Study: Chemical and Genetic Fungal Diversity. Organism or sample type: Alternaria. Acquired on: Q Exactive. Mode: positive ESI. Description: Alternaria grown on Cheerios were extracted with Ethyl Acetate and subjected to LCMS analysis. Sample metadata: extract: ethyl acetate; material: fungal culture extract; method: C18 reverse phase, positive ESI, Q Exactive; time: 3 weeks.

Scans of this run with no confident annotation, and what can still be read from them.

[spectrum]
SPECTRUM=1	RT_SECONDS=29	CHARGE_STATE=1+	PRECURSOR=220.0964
57.0701, 3 C4H9+
72.0443, 5 C3H6NO+
80.0260, 8 C5H4O+•
85.0646, 6 C5H9O+
90.0548, 73 C3H8NO2+
95.0489, 3 C6H7O+
98.0235, 4 C4H4NO2+
103.0752, 7
116.0340, 12 C4H6NO3+
120.0572, 27 C8H8O+•
124.0754, 7 C7H10NO+ (C5H4O2 lost)
142.0861, 5
184.0965, 18
202.1069, 26
220.0965, 100 C12H14NO3+ precursor
Result: Best ion formula, uncertain: C12H14NO3+. Estimated probability 0.71.

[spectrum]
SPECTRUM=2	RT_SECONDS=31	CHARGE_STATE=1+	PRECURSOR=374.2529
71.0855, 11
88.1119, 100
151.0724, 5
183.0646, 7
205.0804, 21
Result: Small ions: 88.1119 C5H14N+, 71.0855 C5H11+. Ranked ion formulas (unconfirmed): C19H36NO6+ 0.35.

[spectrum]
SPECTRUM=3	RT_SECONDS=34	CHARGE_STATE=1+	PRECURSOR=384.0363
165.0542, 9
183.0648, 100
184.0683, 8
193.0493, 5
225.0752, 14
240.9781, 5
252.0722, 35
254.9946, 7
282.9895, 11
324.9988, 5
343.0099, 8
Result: Not annotated.

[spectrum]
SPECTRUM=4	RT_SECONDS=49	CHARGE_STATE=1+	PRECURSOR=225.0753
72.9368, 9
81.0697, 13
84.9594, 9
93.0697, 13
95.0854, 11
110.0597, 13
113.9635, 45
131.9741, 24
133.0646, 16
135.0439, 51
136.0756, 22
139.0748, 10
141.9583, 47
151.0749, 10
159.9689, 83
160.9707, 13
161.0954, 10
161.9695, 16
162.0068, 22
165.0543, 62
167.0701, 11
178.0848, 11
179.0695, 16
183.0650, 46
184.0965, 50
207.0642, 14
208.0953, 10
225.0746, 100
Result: Best ion formula, uncertain: C11H13O5+.

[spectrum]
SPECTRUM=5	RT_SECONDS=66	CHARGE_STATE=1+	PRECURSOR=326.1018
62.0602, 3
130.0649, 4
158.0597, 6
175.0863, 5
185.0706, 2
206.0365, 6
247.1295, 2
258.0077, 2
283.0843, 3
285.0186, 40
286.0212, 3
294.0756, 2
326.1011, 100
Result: Small ions: 130.0649 C9H8N+, 62.0602 C2H8NO+.

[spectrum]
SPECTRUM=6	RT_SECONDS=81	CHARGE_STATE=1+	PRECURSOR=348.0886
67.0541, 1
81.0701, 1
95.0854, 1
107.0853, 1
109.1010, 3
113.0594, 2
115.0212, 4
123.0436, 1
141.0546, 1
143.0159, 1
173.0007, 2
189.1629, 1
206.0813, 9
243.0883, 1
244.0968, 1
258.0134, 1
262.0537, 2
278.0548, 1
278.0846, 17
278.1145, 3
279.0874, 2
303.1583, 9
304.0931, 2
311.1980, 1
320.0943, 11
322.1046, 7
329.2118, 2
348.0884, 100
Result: Losses from the precursor: CO to 320.0943. Ranked ion formulas (unconfirmed): C17H18NO5S+ 0.57. If right, neutral C17H17NO5S, [M+H]+. Under C17H18NO5S+: fragment formulas: 320.0943 C16H18NO4S+, 278.0846 C14H16NO3S+, 262.0537 C13H12NO3S+, 244.0968 C14H14NO3+, 206.0813 C11H12NO3+, 143.0159 C6H7O2S+, 141.0546 C7H9O3+, 123.0436 C7H7O2+, 115.0212 C5H7OS+, 113.0594 C6H9O2+, 109.1010 C8H13+, 107.0853 C8H11+, 95.0854 C7H11+, 81.0701 C6H9+, 67.0541 C5H7+.

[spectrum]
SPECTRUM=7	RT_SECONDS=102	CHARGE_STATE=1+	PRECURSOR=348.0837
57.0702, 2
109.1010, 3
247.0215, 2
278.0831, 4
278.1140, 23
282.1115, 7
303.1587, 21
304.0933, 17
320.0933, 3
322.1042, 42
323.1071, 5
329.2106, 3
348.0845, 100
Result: Losses from the precursor: CO2 to 304.0933. Small ions: 109.1010 C8H13+.

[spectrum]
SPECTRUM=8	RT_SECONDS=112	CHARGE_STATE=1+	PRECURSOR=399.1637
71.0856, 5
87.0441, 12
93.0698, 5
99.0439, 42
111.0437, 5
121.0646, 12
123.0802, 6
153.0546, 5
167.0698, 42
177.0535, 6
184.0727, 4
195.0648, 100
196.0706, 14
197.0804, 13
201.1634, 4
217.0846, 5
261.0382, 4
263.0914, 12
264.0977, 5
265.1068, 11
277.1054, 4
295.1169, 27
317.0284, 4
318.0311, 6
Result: Ranked ion formulas (unconfirmed): C19H27O9+ 0.89. If right, neutral C19H26O9, [M+H]+. Under C19H27O9+: peaks explained: 295.1169 C15H19O6+, 277.1054 C15H17O5+, 265.1068 C14H17O5+, 263.0914 C14H15O5+, 217.0846 C13H13O3+, 201.1634 C15H21+, 197.0804 C10H13O4+, 195.0648 C10H11O4+, 177.0535 C10H9O3+, 167.0698 C9H11O3+, 153.0546 C8H9O3+, 123.0802 C8H11O+, 121.0646 C8H9O+, 111.0437 C6H7O2+, 99.0439 C5H7O2+, 93.0698 C7H9+, 87.0441 C4H7O2+, 71.0856 C5H11+.

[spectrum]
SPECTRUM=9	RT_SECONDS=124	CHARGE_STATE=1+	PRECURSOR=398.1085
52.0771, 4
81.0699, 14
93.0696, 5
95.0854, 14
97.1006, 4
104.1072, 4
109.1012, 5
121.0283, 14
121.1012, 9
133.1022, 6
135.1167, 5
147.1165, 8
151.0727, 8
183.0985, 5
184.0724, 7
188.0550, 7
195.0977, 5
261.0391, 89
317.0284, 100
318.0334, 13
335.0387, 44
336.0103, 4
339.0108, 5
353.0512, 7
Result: Small ions: 147.1165 C11H15+, 135.1167 C10H15+, 121.1012 C9H13+, 109.1012 C8H13+, 95.0854 C7H11+, 81.0699 C6H9+. Ranked ion formulas (unconfirmed): C12H25NNaO10S+ 0.14.

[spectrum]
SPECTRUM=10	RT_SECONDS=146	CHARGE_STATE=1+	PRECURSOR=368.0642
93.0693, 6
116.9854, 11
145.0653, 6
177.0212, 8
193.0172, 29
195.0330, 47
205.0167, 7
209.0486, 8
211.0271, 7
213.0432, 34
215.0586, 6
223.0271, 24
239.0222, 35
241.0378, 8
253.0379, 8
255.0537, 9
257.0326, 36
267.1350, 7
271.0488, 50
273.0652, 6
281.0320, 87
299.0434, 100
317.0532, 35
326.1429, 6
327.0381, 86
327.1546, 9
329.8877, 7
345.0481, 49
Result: Losses from the precursor: C5H7NO3 to 239.0222. Small ions: 93.0693 C7H9+.

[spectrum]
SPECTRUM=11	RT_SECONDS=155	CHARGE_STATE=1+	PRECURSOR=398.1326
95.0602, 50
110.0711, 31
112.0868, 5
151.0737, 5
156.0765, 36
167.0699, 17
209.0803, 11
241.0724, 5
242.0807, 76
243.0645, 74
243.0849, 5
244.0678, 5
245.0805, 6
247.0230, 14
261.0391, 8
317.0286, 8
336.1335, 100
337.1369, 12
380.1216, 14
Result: Losses from the precursor: H2O to 380.1216. Small ions: 156.0765 C6H10N3O2+, 110.0711 C5H8N3+, 95.0602 C5H7N2+. Ranked ion formulas (unconfirmed): C18H19F3N3O4+ 0.49; C18H22F2N3O3S+ 0.43.

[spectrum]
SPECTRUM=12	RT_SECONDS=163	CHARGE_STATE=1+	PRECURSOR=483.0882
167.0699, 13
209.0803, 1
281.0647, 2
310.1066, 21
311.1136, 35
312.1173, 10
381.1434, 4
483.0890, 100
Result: Ranked ion formulas (unconfirmed): C20H23N2O8S2+ 0.29.

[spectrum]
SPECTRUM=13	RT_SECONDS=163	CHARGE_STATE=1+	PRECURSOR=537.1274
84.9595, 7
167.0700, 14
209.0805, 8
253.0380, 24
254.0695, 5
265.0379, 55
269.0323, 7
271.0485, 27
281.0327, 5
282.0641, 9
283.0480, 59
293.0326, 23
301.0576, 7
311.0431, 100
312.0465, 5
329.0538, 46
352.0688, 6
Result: Ranked ion formulas (unconfirmed): C22H25N4O10S+ 0.14.

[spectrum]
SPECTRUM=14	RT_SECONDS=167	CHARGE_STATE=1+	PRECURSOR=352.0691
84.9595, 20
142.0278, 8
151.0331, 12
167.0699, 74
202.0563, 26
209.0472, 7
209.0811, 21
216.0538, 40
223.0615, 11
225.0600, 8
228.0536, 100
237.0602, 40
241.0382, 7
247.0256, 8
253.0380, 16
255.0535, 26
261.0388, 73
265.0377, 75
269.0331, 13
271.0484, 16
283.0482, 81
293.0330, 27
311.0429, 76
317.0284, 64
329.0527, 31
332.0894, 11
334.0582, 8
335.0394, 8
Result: No confident match or formula.

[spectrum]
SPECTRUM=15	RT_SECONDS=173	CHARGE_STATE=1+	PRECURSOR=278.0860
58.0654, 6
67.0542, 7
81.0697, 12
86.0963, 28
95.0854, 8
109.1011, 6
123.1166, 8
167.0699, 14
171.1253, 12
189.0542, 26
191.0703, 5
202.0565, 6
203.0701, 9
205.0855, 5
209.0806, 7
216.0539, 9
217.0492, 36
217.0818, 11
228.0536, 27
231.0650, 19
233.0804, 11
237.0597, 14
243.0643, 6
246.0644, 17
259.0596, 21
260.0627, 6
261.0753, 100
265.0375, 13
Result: Small ions: 109.1011 C8H13+, 95.0854 C7H11+, 86.0963 C5H12N+, 81.0697 C6H9+, 67.0542 C5H7+, 58.0654 C3H8N+.

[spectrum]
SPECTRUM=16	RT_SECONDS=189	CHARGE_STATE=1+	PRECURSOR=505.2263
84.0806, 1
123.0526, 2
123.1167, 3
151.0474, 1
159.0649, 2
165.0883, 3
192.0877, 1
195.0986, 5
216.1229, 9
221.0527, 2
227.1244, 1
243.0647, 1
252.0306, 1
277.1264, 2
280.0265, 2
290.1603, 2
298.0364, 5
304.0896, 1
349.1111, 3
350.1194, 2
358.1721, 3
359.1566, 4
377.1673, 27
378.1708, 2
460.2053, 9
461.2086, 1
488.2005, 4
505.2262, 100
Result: Losses from the precursor: NH3 to 488.2005, CH3NO to 460.2053. Small ions: 159.0649 C7H11O4+, 123.1167 C9H15+, 84.0806 C5H10N+. Ranked ion formulas (unconfirmed): C22H34N4NaO8+ 0.12.

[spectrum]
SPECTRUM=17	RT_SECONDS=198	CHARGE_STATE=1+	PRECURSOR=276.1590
71.0855, 1 C5H11+
88.0392, 1 C3H6NO2+
144.1016, 2 C7H14NO2+
162.1121, 4 C7H16NO3+
167.0699, 6 C9H11O3+
190.0859, 1 C11H12NO2+ (C5H10O lost)
203.0700, 2 C12H11O3+ (C4H11N lost)
206.0807, 20 C11H12NO3+ (C5H10 lost)
207.0843, 1
217.0495, 2
217.0840, 1
218.0807, 2 C12H12NO3+ (C4H10 lost)
219.0286, 1
231.0646, 4
233.0801, 2
235.0936, 18
236.0967, 1
245.0441, 2
258.0815, 1
258.1118, 1
259.0597, 6
276.1587, 100 C16H22NO3+ precursor
Result: Likely formula C16H21NO3 ([M+H]+, ion C16H22NO3+). Estimated probability 0.72.

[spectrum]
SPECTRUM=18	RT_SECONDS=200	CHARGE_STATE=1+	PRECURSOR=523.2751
84.0442, 15 C4H6NO+
86.0598, 8 C4H8NO+
101.0708, 6 C4H9N2O+
103.0864, 15 C4H11N2O+
112.0755, 8 C6H10NO+
123.0801, 5 C8H11O+
129.0656, 14 C5H9N2O2+
130.0497, 15 C5H8NO3+
147.0760, 15 C5H11N2O3+
165.0907, 100 C10H13O2+
166.0941, 6
175.1116, 5 C12H15O+
183.0763, 5 C8H11N2O3+
193.1221, 13 C12H17O2+
197.0918, 5 C9H13N2O3+
203.1063, 8 C13H15O2+
214.1182, 20 C9H16N3O3+
215.1023, 6 C9H15N2O4+
221.1168, 16 C13H17O3+
232.1287, 29 C9H18N3O4+
238.1433, 7 C13H20NO3+
246.1488, 4 C15H20NO2+
264.1590, 25 C15H22NO3+
292.1535, 11 C16H22NO4+
377.2063, 10 C20H29N2O5+
393.2012, 13 C20H29N2O6+
506.2486, 9 C25H36N3O8+ (NH3 lost)
523.2762, 8 C25H39N4O8+ precursor
Result: Likely formula C25H38N4O8 ([M+H]+, ion C25H39N4O8+). Estimated probability 0.71.

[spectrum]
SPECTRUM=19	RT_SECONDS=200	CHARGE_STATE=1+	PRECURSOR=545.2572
242.1146, 1 C13H17NNaO2+
279.1308, 1 C12H20N2NaO4+
286.1408, 5 C15H21NNaO3+
313.1517, 2 C16H22N2NaO3+
332.1458, 2
351.1277, 2
398.2044, 4 C20H29N3NaO4+
399.1876, 5
417.1985, 27
418.2016, 3
500.2355, 9 C24H35N3NaO7+ (CH3NO lost)
501.2383, 1
528.2304, 3 C25H35N3NaO8+ (NH3 lost)
545.2573, 100 C25H38N4NaO8+ precursor
Result: Best ion formula, uncertain: C25H38N4NaO8+. Another ion of the same compound would help confirm this. Estimated probability 0.69.
